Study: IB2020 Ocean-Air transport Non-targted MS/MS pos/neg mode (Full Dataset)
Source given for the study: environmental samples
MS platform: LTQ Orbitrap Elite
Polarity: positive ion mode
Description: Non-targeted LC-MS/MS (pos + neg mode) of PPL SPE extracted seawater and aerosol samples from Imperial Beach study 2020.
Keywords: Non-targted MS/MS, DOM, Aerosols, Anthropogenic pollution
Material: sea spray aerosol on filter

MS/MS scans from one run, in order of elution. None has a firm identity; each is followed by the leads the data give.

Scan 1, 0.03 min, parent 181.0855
107.0853 : 8 <C8H11+ loss of C2H2O3>; 121.0637 : 11 <C8H9O+ loss of C2H4O2>; 135.0796 : 17 <C9H11O+ loss of CH2O2>; 139.0753 : 8 <C8H11O2+ loss of C2H2O>; 153.0542 : 8 <C8H9O3+ loss of C2H4>; 153.0908 : 9 <C9H13O2+ loss of CO>; 163.0382 : 7; 163.0738 : 17 <C10H11O2+ loss of H2O>; 163.1114 : 8; 181.0856 : 100 <precursor>
Which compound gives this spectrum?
C10H13O3+; most likely C10H12O3 as [M+H]+. No structure assigned.

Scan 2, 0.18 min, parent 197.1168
123.0803 : 11 <C8H11O+ loss of C3H6O2>; 133.1008 : 9 <C10H13+ loss of CH2O2 + H2O>; 135.1167 : 18 <C10H15+ loss of CH2O3>; 151.0748 : 20 <C9H11O2+ loss of C2H6O>; 151.1109 : 9 <C10H15O+ loss of CH2O2>; 155.0701 : 12 <C8H11O3+ loss of C3H6>; 169.0646 : 9; 179.0699 : 17; 179.1057 : 51 <C11H15O2+ loss of H2O>; 197.1166 : 100 <precursor>
Best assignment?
Tentatively Loliolide, CC1(C)CC(O)CC2(C)OC(=O)C=C12 or a related isomer (C11H16O3, [M+H]+).
Possible structures for C11H16O3 [M+H]+ (probability): Loliolide, CC1(C)CC(O)CC2(C)OC(=O)C=C12 23%; not listed 77%

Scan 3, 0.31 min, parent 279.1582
81.0692 : 26 <C6H9+ loss of C10H14O4>; 88.8752 : 27; 89.0680 : 26; 91.0721 : 28; 145.0497 : 28 <C6H9O4+ loss of C10H14>; 183.9263 : 28; 233.1162 : 32 <C14H17O3+ loss of C2H6O>; 233.1518 : 41 <C15H21O2+ loss of CH2O2>; 279.1571 : 100 <precursor>
What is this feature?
Tentative composition C16H23O4+.

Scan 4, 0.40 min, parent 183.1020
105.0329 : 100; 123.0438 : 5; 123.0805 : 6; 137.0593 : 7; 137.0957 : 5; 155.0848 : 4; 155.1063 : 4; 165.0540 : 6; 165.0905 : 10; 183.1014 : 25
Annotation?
Precursor loses H2O to 165.0905. Small ions: 165.0905 C10H13O2+, 137.0957 C9H13O+, 137.0593 C8H9O2+, 123.0438 C7H7O2+.

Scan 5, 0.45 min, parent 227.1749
100.1115 : 63 <C6H14N+ loss of C6H9NO2>; 209.1642 : 42 <C12H21N2O+ loss of H2O>; 227.1747 : 100 <precursor>
Best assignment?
Tentatively 1,8-diazacyclotetradecane-2,7-dione, O=C1CCCCC(=O)NCCCCCCN1 (C12H22N2O2, [M+H]+).
Possible structures for C12H22N2O2 [M+H]+ (probability): 1,8-diazacyclotetradecane-2,7-dione, O=C1CCCCC(=O)NCCCCCCN1 65%; not listed 35%

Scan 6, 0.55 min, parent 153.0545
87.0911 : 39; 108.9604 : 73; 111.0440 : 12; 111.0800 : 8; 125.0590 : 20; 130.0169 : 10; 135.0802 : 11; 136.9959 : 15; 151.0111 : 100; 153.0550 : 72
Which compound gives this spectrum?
Ion formula C8H9O3+; adduct and structure open. A better scan would help confirm this.

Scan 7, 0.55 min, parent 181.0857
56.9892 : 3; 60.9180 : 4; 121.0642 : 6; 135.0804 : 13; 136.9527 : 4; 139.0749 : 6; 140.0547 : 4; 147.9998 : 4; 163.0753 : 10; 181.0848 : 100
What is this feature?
Tentative composition C10H13O3+. A better scan would help confirm this.

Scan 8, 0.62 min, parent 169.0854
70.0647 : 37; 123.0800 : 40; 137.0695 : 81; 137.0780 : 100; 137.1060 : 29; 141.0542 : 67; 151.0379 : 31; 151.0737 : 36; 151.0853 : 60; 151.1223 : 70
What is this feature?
Precursor loses H2O to 151.0737, C2H4 to 141.0542, CH2O2 to 123.0800. Small ions: 141.0542 C7H9O3+, 123.0800 C8H11O+.

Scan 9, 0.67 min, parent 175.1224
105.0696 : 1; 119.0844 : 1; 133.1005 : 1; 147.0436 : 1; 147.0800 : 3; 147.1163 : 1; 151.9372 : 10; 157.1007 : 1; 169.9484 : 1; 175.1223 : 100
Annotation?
Tentative composition C11H15N2+. The call may need more than this one scan.

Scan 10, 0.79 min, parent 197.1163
133.1000 : 8 <C10H13+ loss of CH2O2 + H2O>; 135.1160 : 19 <C10H15+ loss of CH2O3>; 137.0594 : 9 <C8H9O2+ loss of C3H8O>; 137.0955 : 10 <C9H13O+ loss of C2H4O2>; 151.0748 : 14 <C9H11O2+ loss of C2H6O>; 151.1112 : 9 <C10H15O+ loss of CH2O2>; 161.0952 : 9 <C11H13O+ loss of 2 H2O>; 179.0703 : 12; 179.1055 : 49 <C11H15O2+ loss of H2O>; 197.1156 : 100 <precursor>
Annotation?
Likely Loliolide, CC1(C)CC(O)CC2(C)OC(=O)C=C12 or a close isomer (C11H16O3, [M+H]+). Likely class: Benzofurans.
Possible structures for C11H16O3 [M+H]+ (probability): Loliolide, CC1(C)CC(O)CC2(C)OC(=O)C=C12 42%; not listed 58%

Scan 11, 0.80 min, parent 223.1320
159.1168 : 11 <C12H15+ loss of CH2O2 + H2O>; 163.0743 : 16 <C10H11O2+ loss of C3H8O>; 163.1120 : 13; 177.0901 : 16 <C11H13O2+ loss of C2H6O>; 177.1270 : 13 <C12H17O+ loss of CH2O2>; 181.0858 : 12 <C10H13O3+ loss of C3H6>; 205.0855 : 17; 205.1214 : 24 <C13H17O2+ loss of H2O>; 205.1589 : 11; 223.1328 : 100 <precursor>
Which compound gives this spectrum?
C13H19O3+; most likely C13H18O3 as [M+H]+. No structure assigned.

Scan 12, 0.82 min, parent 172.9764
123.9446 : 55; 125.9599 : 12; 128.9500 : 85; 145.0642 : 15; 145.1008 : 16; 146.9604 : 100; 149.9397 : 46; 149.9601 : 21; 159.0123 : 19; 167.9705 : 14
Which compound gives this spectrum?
Reads as inorganic or metal-containing ion.

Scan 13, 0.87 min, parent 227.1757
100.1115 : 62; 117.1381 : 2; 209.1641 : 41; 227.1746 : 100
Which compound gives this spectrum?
Precursor loses H2O to 209.1641. Small ions: 100.1115 C6H14N+.

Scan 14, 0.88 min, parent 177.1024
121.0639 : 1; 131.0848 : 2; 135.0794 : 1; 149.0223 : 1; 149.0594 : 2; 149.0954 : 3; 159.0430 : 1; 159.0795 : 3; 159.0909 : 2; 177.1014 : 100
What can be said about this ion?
Precursor loses H2O to 159.0909. Small ions: 159.0909 C10H11N2+, 149.0954 C10H13O+, 135.0794 C9H11O+, 131.0848 C10H11+, 121.0639 C8H9O+.

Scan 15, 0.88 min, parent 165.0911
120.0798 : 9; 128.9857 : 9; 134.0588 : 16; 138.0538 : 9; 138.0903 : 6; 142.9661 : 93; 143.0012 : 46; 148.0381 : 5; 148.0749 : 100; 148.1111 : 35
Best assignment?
No confident match or formula.
